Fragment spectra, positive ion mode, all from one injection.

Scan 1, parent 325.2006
71.049 : 35 = C4H7O+ | 81.070 : 34 = C6H9+ | 85.065 : 46 = C5H9O+ | 93.070 : 48 = C7H9+ | 95.049 : 59 = C6H7O+ | 95.086 : 46 = C7H11+ | 97.065 : 34 = C6H9O+ | 99.044 : 100 = C5H7O2+ | 107.086 : 52 = C8H11+ | 109.065 : 71 = C7H9O+ | 109.101 : 24 = C8H13+ | 111.081 : 35 = C7H11O+ | 119.086 : 25 = C9H11+ | 121.101 : 30 = C9H13+ | 123.081 : 67 = C8H11O+ | 125.096 : 61 = C8H13O+ | 127.076 : 29 = C7H11O2+ | 133.102 : 29 = C10H13+ | 135.081 : 39 = C9H11O+ | 143.107 : 29 = C8H15O2+ | 149.096 : 41 = C10H13O+ | 151.112 : 26 = C10H15O+ | 153.091 : 43 = C9H13O2+ | 163.112 : 32 = C11H15O+ | 165.091 : 33 = C10H13O2+ | 183.102 : 29 = C10H15O3+ | 205.123 : 25 = C13H17O2+ | 291.195 : 42
Annotation: Ion C18H29O5+, likely [M+H]+ of C18H28O5; structure open. Estimated probability 0.83. Retention time: 3.0 min.

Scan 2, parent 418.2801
71.049 : 9 = C4H7O+ | 81.070 : 10 = C6H9+ | 83.049 : 14 = C5H7O+ | 93.070 : 8 = C7H9+ | 95.049 : 14 = C6H7O+ | 95.086 : 23 = C7H11+ | 97.065 : 9 = C6H9O+ | 99.044 : 23 = C5H7O2+ | 107.086 : 16 = C8H11+ | 109.065 : 17 = C7H9O+ | 109.101 : 64 = C8H13+ | 111.081 : 10 = C7H11O+ | 119.086 : 41 = C9H11+ | 121.101 : 11 = C9H13+ | 123.081 : 17 = C8H11O+ | 125.096 : 8 = C8H13O+ | 133.102 : 20 = C10H13+ | 135.117 : 89 = C10H15+ | 136.120 : 8 | 137.097 : 17 = C9H13O+ | 151.112 : 10 = C10H15O+ | 153.091 : 10 = C9H13O2+ | 175.148 : 54 = C13H19+ | 183.102 : 9 = C10H15O3+ | 193.159 : 69 = C13H21O+ | 194.162 : 8 | 211.170 : 100 = C13H23O2+ | 212.173 : 13
Annotation: Ion C21H40NO7+, likely [M+NH4]+ of C21H36O7; structure open. Estimated probability 0.88. Retention time: 3.0 min.

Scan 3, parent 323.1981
59.050 : 2 | 67.055 : 2 | 93.070 : 2 | 95.049 : 2 | 95.086 : 5 = C7H11+ | 97.065 : 2 | 99.044 : 3 | 108.081 : 64 = C7H10N+ | 109.065 : 2 | 109.084 : 5 | 111.081 : 2 | 120.081 : 2 | 123.081 : 2 | 124.076 : 4 | 135.081 : 2 | 138.092 : 10 = C8H12NO+ | 150.091 : 6 = C9H12NO+ | 156.102 : 9 = C8H14NO2+ | 166.086 : 20 = C9H12NO2+ | 167.089 : 2 | 168.102 : 100 = C9H14NO2+ | 169.105 : 10 | 180.102 : 56 = C10H14NO2+ | 181.106 : 6 | 245.165 : 9 = C15H21N2O+ loss of C2H6O3 | 261.042 : 2 | 305.186 : 15 = C17H25N2O3+ loss of H2O | 306.189 : 3
Annotation: Ion formula probably C17H27N2O4+. Estimated probability 0.64. Retention time: 3.1 min.

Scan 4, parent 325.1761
55.055 : 2 | 83.086 : 3 | 85.065 : 1 | 93.070 : 1 | 95.049 : 2 | 97.065 : 1 | 99.044 : 2 | 107.086 : 1 | 109.065 : 2 | 121.101 : 1 | 123.081 : 2 | 125.096 : 2 | 126.092 : 5 = C7H12NO+ | 135.081 : 1 | 136.076 : 11 = C8H10NO+ | 137.060 : 2 | 149.096 : 1 | 153.091 : 1 | 163.075 : 1 | 164.071 : 100 = C9H10NO2+ | 165.074 : 11 | 182.081 : 64 = C9H12NO3+ | 183.085 : 7
Annotation: Ion formula probably C16H25N2O5+. This ion alone may not settle the call. Estimated probability 0.71. Retention time: 2.9 min.

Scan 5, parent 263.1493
55.055 : 21 = C4H7+ | 67.055 : 16 = C5H7+ | 69.034 : 11 = C4H5O+ | 71.049 : 10 = C4H7O+ | 81.070 : 19 = C6H9+ | 83.086 : 22 = C6H11+ | 85.065 : 10 = C5H9O+ | 93.070 : 13 = C7H9+ | 95.086 : 13 = C7H11+ | 97.101 : 72 = C7H13+ | 99.044 : 27 = C5H7O2+ | 105.070 : 11 = C8H9+ | 107.086 : 29 = C8H11+ | 109.101 : 17 = C8H13+ | 113.060 : 14 = C6H9O2+ | 122.071 : 57 | 123.081 : 28 = C8H11O+ | 125.096 : 100 = C8H13O+ | 135.081 : 17 = C9H11O+ | 144.048 : 15 | 151.076 : 43 = C9H11O2+ | 169.086 : 12 = C9H13O3+ loss of C3H10O3 | 171.102 : 35 = C9H15O3+ loss of C3H8O3 | 189.113 : 54 = C9H17O4+ loss of C3H6O2 | 207.102 : 10 | 227.128 : 89 = C12H19O4+ loss of 2 H2O | 228.131 : 13 | 245.138 : 46 = C12H21O5+ loss of H2O
Annotation: A weak lead: MG 9:1;O2, C12H22O6, [M+H]+. Estimated probability 0.51. Retention time: 3.0 min.

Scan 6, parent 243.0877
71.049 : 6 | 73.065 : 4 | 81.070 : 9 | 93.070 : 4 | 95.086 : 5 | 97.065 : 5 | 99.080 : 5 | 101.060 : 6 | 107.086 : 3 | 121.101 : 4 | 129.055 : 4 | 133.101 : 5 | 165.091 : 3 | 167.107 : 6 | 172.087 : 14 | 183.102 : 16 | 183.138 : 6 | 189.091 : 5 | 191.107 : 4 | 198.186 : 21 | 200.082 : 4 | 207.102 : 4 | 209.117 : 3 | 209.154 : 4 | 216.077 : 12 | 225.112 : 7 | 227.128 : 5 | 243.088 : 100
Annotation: The ion is C12H11N4O2+. Retention time: 3.0 min.

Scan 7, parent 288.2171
71.049 : 37 = C4H7O+ | 81.070 : 49 = C6H9+ | 93.070 : 32 = C7H9+ | 95.086 : 32 = C7H11+ | 99.044 : 49 = C5H7O2+ | 107.086 : 44 = C8H11+ | 109.065 : 44 = C7H9O+ | 109.101 : 43 = C8H13+ | 111.081 : 48 = C7H11O+ | 121.065 : 33 = C8H9O+ | 121.101 : 35 = C9H13+ | 125.096 : 42 = C8H13O+ | 127.112 : 32 = C8H15O+ | 128.071 : 60 = C6H10NO2+ | 137.097 : 31 = C9H13O+ | 143.107 : 34 = C8H15O2+ | 147.117 : 34 = C11H15+ | 149.096 : 48 = C10H13O+ | 167.107 : 43 | 174.076 : 78 = C7H12NO4+ | 207.138 : 60 = C13H19O2+ loss of C2H11NO2 | 209.118 : 52 | 217.122 : 39 | 225.148 : 37 = C13H21O3+ loss of C2H9NO | 235.133 : 71 | 242.175 : 35 = C13H24NO3+ loss of C2H6O | 253.144 : 100 | 255.159 : 33
Annotation: Ion formula probably C15H30NO4+. This scan alone may not settle the call. Estimated probability 0.81. Retention time: 3.0 min.

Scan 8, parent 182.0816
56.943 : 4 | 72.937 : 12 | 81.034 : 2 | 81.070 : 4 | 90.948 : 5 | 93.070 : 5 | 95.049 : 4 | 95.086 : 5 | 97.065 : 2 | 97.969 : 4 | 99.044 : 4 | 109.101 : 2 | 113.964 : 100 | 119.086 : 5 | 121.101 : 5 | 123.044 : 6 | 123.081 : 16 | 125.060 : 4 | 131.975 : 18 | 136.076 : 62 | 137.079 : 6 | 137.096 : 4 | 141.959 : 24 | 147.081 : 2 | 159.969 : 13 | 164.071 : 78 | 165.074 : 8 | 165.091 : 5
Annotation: Ion C9H12NO3+, likely [M+H]+ of C9H11NO3; structure open. Some main peaks are unassigned, so the spectrum may be mixed. Retention time: 3.1 min.

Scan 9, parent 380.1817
69.034 : 4 | 79.054 : 2 | 81.070 : 2 | 83.049 : 2 | 85.065 : 2 | 89.060 : 2 | 93.070 : 2 | 95.086 : 3 | 99.044 : 2 | 105.070 : 2 | 107.086 : 2 | 109.065 : 2 | 116.071 : 2 | 121.065 : 2 | 123.081 : 2 | 125.096 : 2 | 135.081 : 2 | 137.060 : 2 | 147.117 : 2 | 149.096 : 2 | 150.066 : 5 = C7H8N3O+ | 153.091 : 2 | 165.091 : 2 | 180.102 : 2 | 225.110 : 2 | 248.139 : 100 = C13H18N3O2+ | 249.143 : 14 | 363.179 : 2
Annotation: Ion formula probably C18H26N3O6+. Estimated probability 0.50. Retention time: 3.0 min.
Ranked candidates for C18H25N3O6 [M+H]+: 35% CCCCCC(=O)Cc1cnc2ccn(C3OC(CO)C(O)C3O)c(=O)n12; 65% other

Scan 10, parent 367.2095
85.065 : 6 = C5H9O+ | 93.070 : 5 = C7H9+ | 95.049 : 7 = C6H7O+ | 95.085 : 8 = C7H11+ | 97.065 : 5 = C6H9O+ | 99.044 : 12 = C5H7O2+ | 101.060 : 5 = C5H9O2+ | 107.086 : 7 = C8H11+ | 108.081 : 6 | 109.065 : 8 = C7H9O+ | 111.081 : 6 = C7H11O+ | 113.096 : 6 = C7H13O+ | 123.081 : 8 = C8H11O+ | 125.096 : 7 = C8H13O+ | 127.076 : 6 = C7H11O2+ | 135.081 : 5 = C9H11O+ | 137.060 : 8 = C8H9O2+ | 149.096 : 7 = C10H13O+ | 153.091 : 7 = C9H13O2+ | 163.112 : 5 = C11H15O+ | 165.091 : 5 = C10H13O2+ | 168.102 : 21 | 180.102 : 9 | 183.102 : 6 = C10H15O3+ | 201.113 : 6 = C10H17O4+ | 305.186 : 7 | 349.199 : 12 = C18H30NaO5+ loss of H2O | 367.209 : 100 = C18H32NaO6+ (precursor)
Annotation: Ion formula probably C18H32NaO6+. This scan alone may not settle the call. Estimated probability 0.75. Retention time: 3.1 min.

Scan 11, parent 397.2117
55.055 : 5 = C4H7+ | 70.065 : 1 | 74.097 : 2 | 83.086 : 6 = C6H11+ | 85.065 : 1 | 87.044 : 3 | 93.070 : 2 | 95.049 : 2 | 99.044 : 3 | 107.086 : 2 | 109.065 : 2 | 111.081 : 1 | 125.096 : 2 | 126.092 : 11 = C7H12NO+ | 127.112 : 1 | 135.081 : 1 | 137.060 : 2 | 149.096 : 1 | 150.091 : 2 | 153.091 : 2 | 163.112 : 1 | 209.118 : 2 | 212.107 : 1 | 229.092 : 3 | 266.138 : 1 | 272.128 : 100 = C16H18NO3+ | 273.132 : 19 | 397.216 : 4 = C23H29N2O4+ (precursor)
Annotation: Ion formula probably C23H29N2O4+. Estimated probability 0.67. Retention time: 3.1 min.

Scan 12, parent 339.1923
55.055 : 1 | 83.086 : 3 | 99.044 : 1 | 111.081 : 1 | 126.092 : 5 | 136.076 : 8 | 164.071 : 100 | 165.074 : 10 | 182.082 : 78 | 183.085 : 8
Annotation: Small ions: 136.076 C8H10NO+. Formula candidates: C17H27N2O5+ 0.27. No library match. Retention time: 3.1 min.

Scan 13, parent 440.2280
105.070 : 2 | 107.049 : 5 = C7H7O+ | 131.049 : 5 = C9H7O+ | 133.065 : 3 | 135.081 : 2 | 137.060 : 4 = C8H9O2+ | 145.065 : 2 | 151.076 : 4 = C9H11O2+ | 161.060 : 7 = C10H9O2+ | 163.075 : 18 = C10H11O2+ | 164.079 : 2 | 167.070 : 100 = C9H11O3+ | 168.074 : 10 | 177.091 : 3 | 179.070 : 3 | 181.086 : 5 = C10H13O3+ | 187.076 : 2 | 193.086 : 22 = C11H13O3+ | 194.090 : 2 | 201.091 : 3 | 219.102 : 2 | 233.117 : 3 | 237.112 : 2 | 317.150 : 4 | 323.127 : 2 | 355.154 : 5 = C21H23O5+ loss of CH11NO3 | 387.180 : 2 | 405.191 : 2
Annotation: [M+NH4]+ of C22H30O8; best candidate, uncertain: 5,5'-Dimethoxysecoisolariciresinol, COc1cc(CC(CO)C(CO)Cc2cc(OC)c(O)c(OC)c2)cc(OC)c1O. Class: Dibenzylbutane lignans. Estimated probability 0.53. Retention time: 3.0 min.
Ranked candidates for C22H30O8 [M+NH4]+: 53% 5,5'-Dimethoxysecoisolariciresinol, COc1cc(CC(CO)C(CO)Cc2cc(OC)c(O)c(OC)c2)cc(OC)c1O; 47% other

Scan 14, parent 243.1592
71.049 : 50 = C4H7O+ | 73.065 : 39 = C4H9O+ | 81.070 : 50 = C6H9+ | 93.070 : 36 = C7H9+ | 95.086 : 48 = C7H11+ | 97.065 : 34 = C6H9O+ | 99.080 : 33 = C6H11O+ | 101.060 : 27 = C5H9O2+ | 113.096 : 23 = C7H13O+ | 119.086 : 33 = C9H11+ | 121.101 : 35 = C9H13+ | 133.101 : 50 = C10H13+ | 151.112 : 46 = C10H15O+ loss of C3H8O3 | 165.127 : 26 = C11H17O+ loss of C2H6O3 | 167.107 : 31 = C10H15O2+ loss of C3H8O2 | 172.087 : 32 | 173.133 : 36 | 183.102 : 78 = C10H15O3+ loss of C3H8O | 183.138 : 47 = C11H19O2+ loss of C2H4O2 | 191.107 : 29 = C12H15O2+ loss of CH8O2 | 191.143 : 43 | 194.118 : 73 | 198.186 : 53 | 209.117 : 24 = C12H17O3+ loss of CH6O | 209.154 : 100 | 216.077 : 32 | 225.112 : 25 | 227.128 : 27 = C12H19O4+ loss of CH4
Annotation: Ion C13H23O4+, likely [M+H]+ of C13H22O4; structure open. Estimated probability 0.79. Retention time: 3.1 min.

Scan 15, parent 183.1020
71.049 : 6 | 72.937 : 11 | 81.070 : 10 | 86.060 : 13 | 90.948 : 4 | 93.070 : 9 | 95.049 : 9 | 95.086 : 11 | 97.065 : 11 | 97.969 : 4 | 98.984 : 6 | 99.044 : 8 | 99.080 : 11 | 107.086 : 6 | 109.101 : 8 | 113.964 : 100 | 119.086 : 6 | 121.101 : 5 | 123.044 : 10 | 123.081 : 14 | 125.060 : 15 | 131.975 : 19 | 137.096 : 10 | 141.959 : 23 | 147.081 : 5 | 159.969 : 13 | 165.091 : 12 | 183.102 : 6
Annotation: Ion C10H15O3+, likely [M+H]+ of C10H14O3; structure open. Some main peaks are unassigned, so the spectrum may be mixed. Retention time: 3.0 min.

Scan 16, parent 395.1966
59.050 : 3 | 73.029 : 4 = C3H5O2+ | 84.081 : 3 | 86.097 : 3 | 87.044 : 15 = C4H7O2+ | 89.060 : 15 | 93.070 : 3 | 95.049 : 4 | 95.086 : 3 | 99.044 : 4 | 107.086 : 4 | 109.065 : 3 | 113.060 : 3 | 120.081 : 6 = C8H10N+ | 124.076 : 6 = C7H10NO+ | 125.096 : 6 = C8H13O+ | 127.076 : 2 | 127.112 : 2 | 133.086 : 6 | 137.060 : 5 = C8H9O2+ | 212.107 : 3 | 226.123 : 4 = C15H16NO+ | 251.125 : 3 | 264.134 : 4 | 271.120 : 100 = C16H17NO3+• | 272.127 : 34 | 273.132 : 5 | 395.199 : 22 = C23H27N2O4+ (precursor)
Annotation: Ion formula probably C23H27N2O4+. Estimated probability 0.81. Retention time: 2.9 min.

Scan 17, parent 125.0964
55.018 : 17 = C3H3O+ loss of C5H10 | 55.055 : 100 = C4H7+ loss of C4H6O | 56.058 : 5 | 57.034 : 3 | 67.055 : 16 = C5H7+ loss of C3H6O | 69.034 : 9 = C4H5O+ loss of C4H8 | 69.070 : 24 = C5H9+ loss of C3H4O | 79.054 : 28 = C6H7+ loss of C2H6O | 80.050 : 5 | 81.034 : 5 = C5H5O+ loss of C3H8 | 81.070 : 45 = C6H9+ loss of C2H4O | 82.073 : 3 | 83.049 : 22 = C5H7O+ loss of C3H6 | 83.086 : 13 = C6H11+ loss of C2H2O | 84.045 : 5 | 84.960 : 51 | 91.054 : 4 | 97.065 : 5 = C6H9O+ loss of C2H4 | 97.101 : 44 = C7H13+ loss of CO | 98.105 : 4 | 102.970 : 6 | 105.070 : 3 | 107.086 : 27 = C8H11+ loss of H2O | 108.044 : 25 | 109.029 : 4 | 109.065 : 4 | 109.101 : 3 | 125.096 : 87 = C8H13O+ (precursor)
Annotation: Ion C8H13O+, likely [M+H]+ of C8H12O; structure open. Estimated probability 0.78. Retention time: 3.0 min.

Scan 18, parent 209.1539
55.018 : 84 = C3H3O+ | 71.049 : 45 = C4H7O+ | 93.070 : 45 = C7H9+ | 95.086 : 31 = C7H11+ | 99.044 : 33 = C5H7O2+ | 103.054 : 26 = C8H7+ | 105.070 : 53 = C8H9+ | 107.086 : 37 = C8H11+ | 109.065 : 23 = C7H9O+ | 109.101 : 48 = C8H13+ | 119.086 : 84 = C9H11+ loss of C4H10O2 | 121.065 : 52 = C8H9O+ loss of C5H12O | 121.101 : 31 = C9H13+ loss of C4H8O2 | 123.081 : 46 = C8H11O+ loss of C5H10O | 125.060 : 31 = C7H9O2+ loss of C6H12 | 131.049 : 22 | 131.086 : 46 = C10H11+ loss of C3H10O2 | 133.101 : 88 = C10H13+ loss of C3H8O2 | 135.117 : 32 = C10H15+ loss of C3H6O2 | 145.029 : 41 | 149.060 : 100 | 149.096 : 30 = C10H13O+ loss of C3H8O | 149.133 : 26 = C11H17+ loss of C2H4O2 | 151.112 : 62 = C10H15O+ loss of C3H6O | 173.133 : 42 = C13H17+ loss of 2 H2O | 177.055 : 98 | 179.070 : 26 | 191.071 : 58
Annotation: The ion is C13H21O2+. Estimated probability 1.00. Retention time: 3.0 min.

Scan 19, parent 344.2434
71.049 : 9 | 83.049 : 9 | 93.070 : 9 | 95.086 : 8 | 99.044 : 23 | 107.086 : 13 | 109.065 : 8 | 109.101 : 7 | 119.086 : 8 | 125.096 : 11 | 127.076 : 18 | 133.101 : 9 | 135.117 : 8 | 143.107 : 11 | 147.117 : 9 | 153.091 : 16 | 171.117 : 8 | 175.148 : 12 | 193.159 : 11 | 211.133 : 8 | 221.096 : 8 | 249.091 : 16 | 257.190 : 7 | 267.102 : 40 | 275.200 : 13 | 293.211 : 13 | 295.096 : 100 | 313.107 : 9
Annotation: The ion is C18H34NO5+. This ion alone may not settle the call. Some main peaks are unassigned, so the spectrum may be mixed. Retention time: 3.2 min.

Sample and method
Organism or sample type: Homo sapiens
Acquired on: Q Exactive
Study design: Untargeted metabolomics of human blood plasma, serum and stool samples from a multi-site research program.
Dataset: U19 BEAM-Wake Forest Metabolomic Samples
